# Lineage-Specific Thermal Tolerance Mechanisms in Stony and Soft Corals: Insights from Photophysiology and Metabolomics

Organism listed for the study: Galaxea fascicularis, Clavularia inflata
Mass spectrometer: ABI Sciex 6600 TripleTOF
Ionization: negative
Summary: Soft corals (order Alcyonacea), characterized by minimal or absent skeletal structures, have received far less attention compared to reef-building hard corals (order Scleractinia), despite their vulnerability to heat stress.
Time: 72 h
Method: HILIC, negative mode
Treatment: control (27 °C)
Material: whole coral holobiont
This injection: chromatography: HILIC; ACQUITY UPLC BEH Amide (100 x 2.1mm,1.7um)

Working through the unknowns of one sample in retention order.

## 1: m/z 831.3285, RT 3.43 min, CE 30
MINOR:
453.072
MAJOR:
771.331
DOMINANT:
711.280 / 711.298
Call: Ion formula probably C38H55O20-. A better scan would help confirm this.
Peak formulas, by exact mass: 711.280 = C34H47O16-

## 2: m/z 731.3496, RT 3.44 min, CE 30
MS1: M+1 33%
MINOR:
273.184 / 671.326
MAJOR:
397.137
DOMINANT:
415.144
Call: Ion formula probably C35H55O16-.
Peak formulas, by exact mass: 273.184 = C18H25O2-; 397.137 = C15H25O12-; 415.144 = C15H27O13-; 671.326 = C33H51O14- (C2H4O2 lost)

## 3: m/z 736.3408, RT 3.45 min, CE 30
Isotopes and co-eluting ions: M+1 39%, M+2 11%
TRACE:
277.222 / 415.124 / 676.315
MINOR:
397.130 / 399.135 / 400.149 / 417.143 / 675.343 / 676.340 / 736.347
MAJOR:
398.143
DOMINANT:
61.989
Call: Formula candidates: C33H54NO17- (95% of fragment height). Under C33H54NO17-: assigned ions: 676.315 C31H50NO15-, 417.143 C18H25O11-, 415.124 C18H23O11-, 399.135 C29H19O2-. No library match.

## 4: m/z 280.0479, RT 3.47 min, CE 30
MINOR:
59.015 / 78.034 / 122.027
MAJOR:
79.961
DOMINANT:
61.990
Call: Ion formula probably C9H14NO7S-. A better scan would help confirm this. Some main peaks are unassigned, so the spectrum may be mixed.

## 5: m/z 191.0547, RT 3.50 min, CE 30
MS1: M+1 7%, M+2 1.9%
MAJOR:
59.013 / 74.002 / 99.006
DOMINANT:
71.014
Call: C7H11O6-; most likely C7H12O6 as [M-H]-. No structure assigned.
Peak formulas, by exact mass: 59.013 = C2H3O2-; 71.014 = C3H3O2-
Ranked candidates for C7H12O6 [M-H]-: 4,5-dihydroxy-6-(hydroxymethyl)-2-methoxyoxan-3-one, COC1OC(CO)C(O)C(O)C1=O: 28%; 4,5-dihydroxy-2-(hydroxymethyl)-6-methoxyoxan-3-one, COC1OC(CO)C(=O)C(O)C1O: 9%; 3,5-dihydroxy-2-(hydroxymethyl)-6-methoxyoxan-4-one, COC1OC(CO)C(O)C(=O)C1O (in silico): 3%; other: 60%

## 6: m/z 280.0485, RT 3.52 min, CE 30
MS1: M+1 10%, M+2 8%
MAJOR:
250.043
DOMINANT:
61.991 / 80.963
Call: Ion formula probably C9H14NO7S-. A better scan would help confirm this. Some main peaks are unassigned, so the spectrum may be mixed.

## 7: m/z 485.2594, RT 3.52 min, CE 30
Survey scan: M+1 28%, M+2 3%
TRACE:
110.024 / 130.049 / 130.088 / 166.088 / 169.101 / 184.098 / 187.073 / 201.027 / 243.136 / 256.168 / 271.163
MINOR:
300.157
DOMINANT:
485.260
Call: Formula candidates: C22H37N4O8- (100% of fragment height). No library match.

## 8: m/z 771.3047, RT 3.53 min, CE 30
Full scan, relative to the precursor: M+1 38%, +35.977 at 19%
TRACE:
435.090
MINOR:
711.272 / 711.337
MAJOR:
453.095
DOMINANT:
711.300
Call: Ion formula probably C36H51O18-. This ion alone may not settle the call. Some main peaks are unassigned, so the spectrum may be mixed.

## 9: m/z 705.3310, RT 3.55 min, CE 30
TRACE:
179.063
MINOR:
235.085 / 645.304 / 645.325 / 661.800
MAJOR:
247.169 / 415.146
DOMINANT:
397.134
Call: Formula candidates: C42H49F3O4P- (95% of fragment height). The first would be C42H50F3O4P as [M-H]-. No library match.

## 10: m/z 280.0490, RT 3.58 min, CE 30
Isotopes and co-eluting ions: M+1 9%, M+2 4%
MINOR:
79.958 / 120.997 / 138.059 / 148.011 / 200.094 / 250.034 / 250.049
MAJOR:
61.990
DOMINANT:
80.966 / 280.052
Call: Formula candidates: C9H14NO7S- (74% of fragment height). Under C9H14NO7S-: assigned ions: 200.094 C9H14NO4-, 120.997 C3H5O3S-, 80.966 HO3S-. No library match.

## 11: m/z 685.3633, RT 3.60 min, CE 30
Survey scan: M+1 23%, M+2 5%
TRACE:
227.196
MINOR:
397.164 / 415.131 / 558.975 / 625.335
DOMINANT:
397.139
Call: Ion formula probably C31H57O16-. This ion alone may not settle the call. Some main peaks are unassigned, so the spectrum may be mixed.

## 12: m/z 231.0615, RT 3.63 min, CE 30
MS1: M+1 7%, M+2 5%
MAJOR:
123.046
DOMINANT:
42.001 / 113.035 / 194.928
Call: Ion formula probably C8H11N2O6-. A better scan would help confirm this. Some main peaks are unassigned, so the spectrum may be mixed.

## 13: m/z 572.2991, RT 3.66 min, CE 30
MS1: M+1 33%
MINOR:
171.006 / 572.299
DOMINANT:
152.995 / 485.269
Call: Tentatively the lipid LPS 22:4 (C28H48NO9P, [M-H]-).
Peak formulas, by exact mass: 152.995 = C3H6O5P-; 171.006 = C3H8O6P-; 485.269 = C25H42O7P- (C3H5NO2 lost); 572.299 = C28H47NO9P- (precursor)

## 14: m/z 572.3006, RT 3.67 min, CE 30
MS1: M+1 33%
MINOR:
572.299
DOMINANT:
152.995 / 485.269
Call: Tentatively the lipid LPS 20:1 (C26H50NO9P, [M+Na-2H]-). This ion alone may not settle the call.

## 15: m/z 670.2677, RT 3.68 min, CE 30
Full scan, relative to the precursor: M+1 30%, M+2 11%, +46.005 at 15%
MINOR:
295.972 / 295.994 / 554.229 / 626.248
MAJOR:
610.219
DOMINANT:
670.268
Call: Formula candidates: C31H44NO15- (94% of fragment height); C26H44N3O17- (94% of fragment height). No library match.

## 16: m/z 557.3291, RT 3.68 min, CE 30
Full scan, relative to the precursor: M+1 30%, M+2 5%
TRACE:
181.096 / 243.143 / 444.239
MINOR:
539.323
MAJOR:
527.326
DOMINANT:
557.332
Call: C25H45N6O8-; most likely C25H46N6O8 as [M-H]-. No structure assigned.

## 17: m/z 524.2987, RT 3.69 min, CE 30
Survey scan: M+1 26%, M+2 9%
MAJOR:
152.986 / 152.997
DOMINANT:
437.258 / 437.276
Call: Ion formula C24H47NO9P-; adduct and structure open.

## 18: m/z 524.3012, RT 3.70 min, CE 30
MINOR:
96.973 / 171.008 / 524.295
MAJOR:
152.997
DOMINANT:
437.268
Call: Likely the lipid LPS 18:0 (C24H48NO9P, [M-H]-).
Peak formulas, by exact mass: 152.997 = C3H6O5P-; 437.268 = C21H42O7P- (C3H5NO2 lost); 524.295 = C24H47NO9P- (precursor)

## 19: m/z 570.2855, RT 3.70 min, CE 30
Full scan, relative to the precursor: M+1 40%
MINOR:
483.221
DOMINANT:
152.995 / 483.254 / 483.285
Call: Ion formula C28H45NO9P-; adduct and structure open. Likely class: Glycerophospholipids.
Peak formulas, by exact mass: 152.995 = C3H6O5P-; 483.285 = C26H44O6P- (C2HNO3 lost)

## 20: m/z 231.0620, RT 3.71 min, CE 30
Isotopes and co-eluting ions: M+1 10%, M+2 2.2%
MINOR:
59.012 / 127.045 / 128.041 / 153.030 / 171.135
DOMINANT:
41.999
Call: C8H11N2O6-; most likely C8H12N2O6 as [M-H]-. No structure assigned. A better scan would help confirm this.
Peak formulas, by exact mass: 41.999 = CNO-; 59.012 = C2H3O2-; 153.030 = C6H5N2O3- (C2H6O3 lost)

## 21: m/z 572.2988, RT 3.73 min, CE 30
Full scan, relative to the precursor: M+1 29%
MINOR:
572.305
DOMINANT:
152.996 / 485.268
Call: Tentatively the lipid LPS 20:1 (C26H50NO9P, [M+Na-2H]-). This ion alone may not settle the call.

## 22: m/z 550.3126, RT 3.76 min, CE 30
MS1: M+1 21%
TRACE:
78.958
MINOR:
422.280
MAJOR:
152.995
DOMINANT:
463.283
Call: C26H49NO9P-; most likely C26H50NO9P as [M-H]-. No structure assigned.
Peak formulas, by exact mass: 78.958 = O3P-; 152.995 = C3H6O5P-; 422.280 = C24H41NO3P-; 463.283 = C23H44O7P- (C3H5NO2 lost)

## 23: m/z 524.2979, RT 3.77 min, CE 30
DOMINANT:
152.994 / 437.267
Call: Likely the lipid LPS 18:0 (C24H48NO9P, [M-H]-).
Peak formulas, by exact mass: 437.267 = C21H42O7P- (C3H5NO2 lost)

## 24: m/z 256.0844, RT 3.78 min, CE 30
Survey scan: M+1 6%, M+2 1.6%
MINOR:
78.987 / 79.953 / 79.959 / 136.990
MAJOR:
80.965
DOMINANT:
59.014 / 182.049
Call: Formula candidates: C8H18NO6S- (83% of fragment height). The first would be C8H19NO6S as [M-H]-. Under C8H18NO6S-: fragment formulas: 182.049 C5H12NO4S-, 136.990 C3H5O4S-, 80.965 HO3S-, 78.987 CH3O2S-, 59.014 C2H3O2-. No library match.

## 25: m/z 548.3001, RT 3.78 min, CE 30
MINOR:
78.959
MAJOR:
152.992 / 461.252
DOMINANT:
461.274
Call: Ion formula probably C26H47NO9P-.

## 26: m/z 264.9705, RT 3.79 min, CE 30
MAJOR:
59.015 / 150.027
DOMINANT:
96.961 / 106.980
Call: Reads as inorganic or metal-containing ion. The spectrum may be mixed.

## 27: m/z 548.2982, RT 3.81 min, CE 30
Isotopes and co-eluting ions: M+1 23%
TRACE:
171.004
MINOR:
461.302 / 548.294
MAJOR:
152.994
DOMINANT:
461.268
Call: C26H47NO9P-; most likely C26H48NO9P as [M-H]-. No structure assigned. Likely class: Glycerophospholipids.
Peak formulas, by exact mass: 461.268 = C23H42O7P- (C3H5NO2 lost); 461.302 = C24H46O6P- (C2HNO3 lost); 548.294 = C26H47NO9P- (precursor)

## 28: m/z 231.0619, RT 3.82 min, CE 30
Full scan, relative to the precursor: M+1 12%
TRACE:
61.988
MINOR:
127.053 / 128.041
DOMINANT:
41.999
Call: C8H11N2O6-; most likely C8H12N2O6 as [M-H]-. No structure assigned. A better scan would help confirm this.
Peak formulas, by exact mass: 41.999 = CNO-

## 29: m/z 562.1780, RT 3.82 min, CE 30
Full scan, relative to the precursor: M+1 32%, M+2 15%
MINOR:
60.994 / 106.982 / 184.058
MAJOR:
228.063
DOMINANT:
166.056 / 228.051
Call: Formula candidates: C22H33N3O12P- (100% of fragment height). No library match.
